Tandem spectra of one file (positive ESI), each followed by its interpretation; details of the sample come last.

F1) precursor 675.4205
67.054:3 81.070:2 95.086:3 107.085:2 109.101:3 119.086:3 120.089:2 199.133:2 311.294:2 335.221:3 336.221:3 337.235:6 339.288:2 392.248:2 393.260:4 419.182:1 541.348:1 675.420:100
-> Small ions: 119.086 C9H11+, 109.101 C8H13+, 107.085 C8H11+, 95.086 C7H11+, 81.070 C6H9+, 67.054 C5H7+. RT 9.9 min.

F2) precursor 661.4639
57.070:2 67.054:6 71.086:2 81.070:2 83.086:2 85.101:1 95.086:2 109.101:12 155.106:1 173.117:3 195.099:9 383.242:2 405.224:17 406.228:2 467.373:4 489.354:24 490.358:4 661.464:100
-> Best ion formula, uncertain: C37H66NaO8+. RT 9.8 min.
Annotated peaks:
57.070 C4H9+
67.054 C5H7+
71.086 C5H11+
81.070 C6H9+
83.086 C6H11+
85.101 C6H13+
95.086 C7H11+
109.101 C8H13+
155.106 C9H15O2+
173.117 C9H17O3+
195.099 C9H16NaO3+
383.242 C21H35O6+
405.224 C21H34NaO6+
467.373 C28H51O5+
489.354 C28H50NaO5+
661.464 C37H66NaO8+ precursor

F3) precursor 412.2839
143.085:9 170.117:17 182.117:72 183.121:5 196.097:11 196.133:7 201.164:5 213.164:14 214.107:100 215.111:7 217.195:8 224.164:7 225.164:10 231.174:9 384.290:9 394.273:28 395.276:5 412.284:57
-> The ion is C26H38NO3+. Class: Prenol lipids. RT 9.9 min.
Annotated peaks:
143.085 C11H11+
170.117 C9H16NO2+
182.117 C10H16NO2+
196.097 C10H14NO3+
196.133 C11H18NO2+
201.164 C15H21+
213.164 C16H21+
217.195 C16H25+
224.164 C13H22NO2+
225.164 C17H21+
231.174 C16H23O+
384.290 C25H38NO2+
394.273 C26H36NO2+
412.284 C26H38NO3+ precursor

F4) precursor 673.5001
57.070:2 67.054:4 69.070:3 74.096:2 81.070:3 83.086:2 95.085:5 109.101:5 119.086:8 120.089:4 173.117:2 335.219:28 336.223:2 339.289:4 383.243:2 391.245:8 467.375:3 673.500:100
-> Best ion formula, uncertain: C39H70NaO7+. RT 9.8 min.
Annotated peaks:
57.070 C4H9+
67.054 C5H7+
69.070 C5H9+
81.070 C6H9+
83.086 C6H11+
95.085 C7H11+
109.101 C8H13+
119.086 C9H11+
173.117 C9H17O3+
335.219 C18H32NaO4+
339.289 C21H39O3+
383.243 C21H35O6+
391.245 C21H36NaO5+
673.500 C39H70NaO7+ precursor

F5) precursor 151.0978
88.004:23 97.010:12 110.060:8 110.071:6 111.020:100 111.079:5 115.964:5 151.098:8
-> Best ion formula, uncertain: C7H11N4+. Some main peaks are unassigned, so the spectrum may be mixed. RT 10.0 min.

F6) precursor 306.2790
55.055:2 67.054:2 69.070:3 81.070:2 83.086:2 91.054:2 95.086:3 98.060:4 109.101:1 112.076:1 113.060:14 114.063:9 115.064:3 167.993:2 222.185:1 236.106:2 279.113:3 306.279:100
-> The ion is C20H36NO+. Possibly formed in the source. RT 9.8 min.

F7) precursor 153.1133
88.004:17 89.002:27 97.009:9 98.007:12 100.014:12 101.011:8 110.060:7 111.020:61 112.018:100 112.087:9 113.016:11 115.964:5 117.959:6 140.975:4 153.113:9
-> The ion is C7H13N4+. This scan alone may not settle the call. Some main peaks are unassigned, so the spectrum may be mixed. RT 9.8 min.

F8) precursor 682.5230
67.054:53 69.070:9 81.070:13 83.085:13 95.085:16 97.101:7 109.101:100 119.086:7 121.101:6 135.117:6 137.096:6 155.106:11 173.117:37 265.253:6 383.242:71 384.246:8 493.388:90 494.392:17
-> Best ion formula, uncertain: C39H72NO8+. RT 9.9 min.
Annotated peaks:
67.054 C5H7+
69.070 C5H9+
81.070 C6H9+
83.085 C6H11+
95.085 C7H11+
97.101 C7H13+
109.101 C8H13+
119.086 C9H11+
121.101 C9H13+
135.117 C10H15+
137.096 C9H13O+
155.106 C9H15O2+
173.117 C9H17O3+
265.253 C18H33O+
383.242 C21H35O6+
493.388 C30H53O5+

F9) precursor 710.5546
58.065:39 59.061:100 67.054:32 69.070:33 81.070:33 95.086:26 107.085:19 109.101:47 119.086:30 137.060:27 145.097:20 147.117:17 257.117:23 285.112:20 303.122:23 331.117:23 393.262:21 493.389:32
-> Best ion formula, uncertain: C41H76NO8+. This scan alone may not settle the call. RT 9.9 min.
Annotated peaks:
58.065 C3H8N+
67.054 C5H7+
69.070 C5H9+
81.070 C6H9+
95.086 C7H11+
107.085 C8H11+
109.101 C8H13+
119.086 C9H11+
137.060 C8H9O2+
147.117 C11H15+
257.117 C16H17O3+
285.112 C17H17O4+
303.122 C17H19O5+
393.262 C23H37O5+
493.389 C30H53O5+

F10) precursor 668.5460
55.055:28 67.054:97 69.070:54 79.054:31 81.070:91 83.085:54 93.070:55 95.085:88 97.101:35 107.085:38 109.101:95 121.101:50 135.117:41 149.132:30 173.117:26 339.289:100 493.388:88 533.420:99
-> Best ion formula, uncertain: C39H74NO7+. RT 9.8 min.
Annotated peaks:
55.055 C4H7+
67.054 C5H7+
69.070 C5H9+
79.054 C6H7+
81.070 C6H9+
83.085 C6H11+
93.070 C7H9+
95.085 C7H11+
97.101 C7H13+
107.085 C8H11+
109.101 C8H13+
121.101 C9H13+
135.117 C10H15+
149.132 C11H17+
173.117 C9H17O3+
339.289 C21H39O3+
493.388 C30H53O5+

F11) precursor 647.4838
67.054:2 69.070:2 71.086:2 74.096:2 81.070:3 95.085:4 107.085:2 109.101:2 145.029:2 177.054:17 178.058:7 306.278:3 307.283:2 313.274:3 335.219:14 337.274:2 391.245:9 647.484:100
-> Likely formula C37H68O7 ([M+Na]+, ion C37H68NaO7+). This scan alone may not settle the call. RT 9.8 min.
Annotated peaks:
67.054 C5H7+
69.070 C5H9+
71.086 C5H11+
81.070 C6H9+
95.085 C7H11+
107.085 C8H11+
109.101 C8H13+
145.029 C9H5O2+
177.054 C10H9O3+
313.274 C19H37O3+
335.219 C18H32NaO4+
337.274 C21H37O3+
391.245 C21H36NaO5+
647.484 C37H68NaO7+ precursor

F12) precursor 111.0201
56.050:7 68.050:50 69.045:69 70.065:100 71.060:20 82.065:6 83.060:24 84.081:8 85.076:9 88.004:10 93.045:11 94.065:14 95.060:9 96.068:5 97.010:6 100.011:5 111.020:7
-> Not annotated. RT 9.9 min.

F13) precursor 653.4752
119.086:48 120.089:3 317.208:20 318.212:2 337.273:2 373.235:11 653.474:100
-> Best ion formula, uncertain: C39H66NaO6+. RT 10.0 min.
Annotated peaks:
119.086 C9H11+
317.208 C18H30NaO3+
337.273 C21H37O3+
373.235 C21H34NaO4+
653.474 C39H66NaO6+ precursor

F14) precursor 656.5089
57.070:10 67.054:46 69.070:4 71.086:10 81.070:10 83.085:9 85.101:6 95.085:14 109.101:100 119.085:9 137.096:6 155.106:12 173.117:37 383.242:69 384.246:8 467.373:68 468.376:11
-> Likely formula C37H66O8 ([M+NH4]+, ion C37H70NO8+). Class: Glycerolipids. RT 9.8 min.
Annotated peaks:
57.070 C4H9+
67.054 C5H7+
69.070 C5H9+
71.086 C5H11+
81.070 C6H9+
83.085 C6H11+
85.101 C6H13+
95.085 C7H11+
109.101 C8H13+
119.085 C9H11+
137.096 C9H13O+
155.106 C9H15O2+
173.117 C9H17O3+
383.242 C21H35O6+
467.373 C28H51O5+

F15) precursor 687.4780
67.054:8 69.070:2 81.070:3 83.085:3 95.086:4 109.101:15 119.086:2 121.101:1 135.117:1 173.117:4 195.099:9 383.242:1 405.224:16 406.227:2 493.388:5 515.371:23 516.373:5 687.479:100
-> Best ion formula, uncertain: C39H68NaO8+. RT 9.9 min.
Annotated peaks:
67.054 C5H7+
69.070 C5H9+
81.070 C6H9+
83.085 C6H11+
95.086 C7H11+
109.101 C8H13+
119.086 C9H11+
121.101 C9H13+
135.117 C10H15+
173.117 C9H17O3+
195.099 C9H16NaO3+
383.242 C21H35O6+
405.224 C21H34NaO6+
493.388 C30H53O5+
515.371 C30H52NaO5+
687.479 C39H68NaO8+ precursor

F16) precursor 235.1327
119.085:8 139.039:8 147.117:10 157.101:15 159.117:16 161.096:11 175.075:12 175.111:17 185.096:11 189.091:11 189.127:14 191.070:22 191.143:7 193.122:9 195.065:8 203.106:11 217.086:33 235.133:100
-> Likely formula C14H18O3 ([M+H]+, ion C14H19O3+). Class: Pyrans. RT 9.8 min.
Chance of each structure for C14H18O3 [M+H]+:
28% Phomenin B, CC=C(C)C=C(C)c1cc(OC)c(C)c(=O)o1
14% CC=C(C)C=C(C)c1oc(=O)cc(OC)c1C
4% CCC=C(C)C=Cc1cc(OC)c(C)c(=O)o1
54% none of these
Annotated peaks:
119.085 C9H11+
139.039 C7H7O3+
147.117 C11H15+
157.101 C12H13+
159.117 C12H15+
161.096 C11H13O+
175.075 C11H11O2+
175.111 C12H15O+
185.096 C13H13O+
189.091 C12H13O2+
189.127 C13H17O+
191.070 C11H11O3+
191.143 C13H19O+
193.122 C12H17O2+
203.106 C13H15O2+
235.133 C14H19O3+ precursor

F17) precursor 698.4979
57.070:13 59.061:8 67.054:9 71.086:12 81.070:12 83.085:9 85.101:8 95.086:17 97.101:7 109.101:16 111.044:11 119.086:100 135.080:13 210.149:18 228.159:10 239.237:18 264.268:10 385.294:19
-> Ranked ion formulas (unconfirmed): C42H68NO7+, score 0.83. Top candidate: [M+H]+ of C42H67NO7. Assuming C42H68NO7+: fragment formulas: 385.294 C22H41O5+, 264.268 C18H34N+, 239.237 C16H31O+, 228.159 C12H22NO3+, 210.149 C12H20NO2+, 135.080 C9H11O+, 119.086 C9H11+, 111.044 C6H7O2+, 109.101 C8H13+, 97.101 C7H13+, 95.086 C7H11+, 85.101 C6H13+, 83.085 C6H11+, 81.070 C6H9+, 71.086 C5H11+, 67.054 C5H7+, 57.070 C4H9+. RT 9.8 min.

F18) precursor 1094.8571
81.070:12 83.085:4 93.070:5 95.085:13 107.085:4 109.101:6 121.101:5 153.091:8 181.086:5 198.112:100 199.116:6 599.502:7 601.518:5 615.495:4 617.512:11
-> Small ions: 153.091 C9H13O2+, 109.101 C8H13+, 95.085 C7H11+, 81.070 C6H9+. RT 9.9 min.

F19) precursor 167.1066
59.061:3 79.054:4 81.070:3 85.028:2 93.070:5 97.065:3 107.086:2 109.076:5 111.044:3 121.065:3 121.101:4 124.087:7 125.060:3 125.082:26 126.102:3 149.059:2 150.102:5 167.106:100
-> Likely formula C10H14O2 ([M+H]+, ion C10H15O2+). RT 9.8 min.

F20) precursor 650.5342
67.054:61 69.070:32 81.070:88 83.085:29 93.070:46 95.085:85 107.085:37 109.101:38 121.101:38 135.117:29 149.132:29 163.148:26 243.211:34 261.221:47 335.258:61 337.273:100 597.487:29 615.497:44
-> Best ion formula, uncertain: C39H72NO6+. RT 9.9 min.
Annotated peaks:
67.054 C5H7+
69.070 C5H9+
81.070 C6H9+
83.085 C6H11+
93.070 C7H9+
95.085 C7H11+
107.085 C8H11+
109.101 C8H13+
121.101 C9H13+
135.117 C10H15+
149.132 C11H17+
163.148 C12H19+
243.211 C18H27+
261.221 C18H29O+
335.258 C21H35O3+
337.273 C21H37O3+
597.487 C39H65O4+
615.497 C39H67O5+

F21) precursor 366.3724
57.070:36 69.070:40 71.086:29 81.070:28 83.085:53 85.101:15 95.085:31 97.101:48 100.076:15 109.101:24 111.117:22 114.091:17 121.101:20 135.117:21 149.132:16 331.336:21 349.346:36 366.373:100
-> Likely formula C24H47NO ([M+H]+, ion C24H48NO+). Class: Fatty Acyls. RT 9.8 min.
Annotated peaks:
57.070 C4H9+
69.070 C5H9+
71.086 C5H11+
81.070 C6H9+
83.085 C6H11+
85.101 C6H13+
95.085 C7H11+
97.101 C7H13+
100.076 C5H10NO+
109.101 C8H13+
111.117 C8H15+
114.091 C6H12NO+
121.101 C9H13+
135.117 C10H15+
149.132 C11H17+
331.336 C24H43+
349.346 C24H45O+
366.373 C24H48NO+ precursor

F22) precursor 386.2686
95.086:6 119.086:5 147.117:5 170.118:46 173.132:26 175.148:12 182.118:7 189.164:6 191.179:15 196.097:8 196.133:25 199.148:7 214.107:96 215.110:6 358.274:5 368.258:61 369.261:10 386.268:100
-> Likely formula C24H35NO3 ([M+H]+, ion C24H36NO3+). RT 9.9 min.
Annotated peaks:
95.086 C7H11+
119.086 C9H11+
147.117 C11H15+
170.118 C9H16NO2+
173.132 C13H17+
175.148 C13H19+
182.118 C10H16NO2+
189.164 C14H21+
191.179 C14H23+
196.097 C10H14NO3+
196.133 C11H18NO2+
199.148 C15H19+
358.274 C23H36NO2+
368.258 C24H34NO2+
386.268 C24H36NO3+ precursor

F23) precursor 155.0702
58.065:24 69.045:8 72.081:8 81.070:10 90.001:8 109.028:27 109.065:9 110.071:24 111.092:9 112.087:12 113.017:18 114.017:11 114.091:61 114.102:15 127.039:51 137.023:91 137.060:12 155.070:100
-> Likely formula C8H10O3 ([M+H]+, ion C8H11O3+). RT 10.0 min.

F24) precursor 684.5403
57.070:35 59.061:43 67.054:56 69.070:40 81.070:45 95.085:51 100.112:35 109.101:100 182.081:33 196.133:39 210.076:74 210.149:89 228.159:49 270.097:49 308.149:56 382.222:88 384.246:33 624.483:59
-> Best ion formula, uncertain: C39H74NO8+. This scan alone may not settle the call. RT 9.8 min.
Annotated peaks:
57.070 C4H9+
67.054 C5H7+
69.070 C5H9+
81.070 C6H9+
95.085 C7H11+
100.112 C6H14N+
109.101 C8H13+
182.081 C9H12NO3+
196.133 C11H18NO2+
210.076 C10H12NO4+
210.149 C12H20NO2+
228.159 C12H22NO3+
270.097 C12H16NO6+
308.149 C16H22NO5+
624.483 C36H66NO7+

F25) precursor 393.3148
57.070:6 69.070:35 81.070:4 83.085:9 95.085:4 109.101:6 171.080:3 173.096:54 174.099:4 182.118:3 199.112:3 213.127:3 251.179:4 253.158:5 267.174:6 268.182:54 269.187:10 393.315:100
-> [M+H]+ of C28H40O; best candidate, uncertain: Ergosta-4,6,8(14),22-tetraen-3-one, CC(C)C(C)C=CC(C)C1CCC2=C3C=CC4=CC(=O)CCC4(C)C3CCC21C. RT 9.8 min.
Chance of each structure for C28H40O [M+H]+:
66% Ergosta-4,6,8(14),22-tetraen-3-one, CC(C)C(C)C=CC(C)C1CCC2=C3C=CC4=CC(=O)CCC4(C)C3CCC21C
34% none of these
Annotated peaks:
57.070 C4H9+
69.070 C5H9+
81.070 C6H9+
83.085 C6H11+
95.085 C7H11+
109.101 C8H13+
171.080 C12H11O+
173.096 C12H13O+
199.112 C14H15O+
213.127 C15H17O+
251.179 C19H23+
253.158 C18H21O+
267.174 C19H23O+
268.182 C19H24O+•
393.315 C28H41O+ precursor

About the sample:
Organism or sample type: Alternaria
Mass spectrometer: Q Exactive
Preparation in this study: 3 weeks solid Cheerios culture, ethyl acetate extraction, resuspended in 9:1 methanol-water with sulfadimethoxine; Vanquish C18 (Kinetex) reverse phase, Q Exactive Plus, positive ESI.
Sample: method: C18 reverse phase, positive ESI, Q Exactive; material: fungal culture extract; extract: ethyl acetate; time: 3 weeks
Title: Chemical and Genetic Fungal Diversity
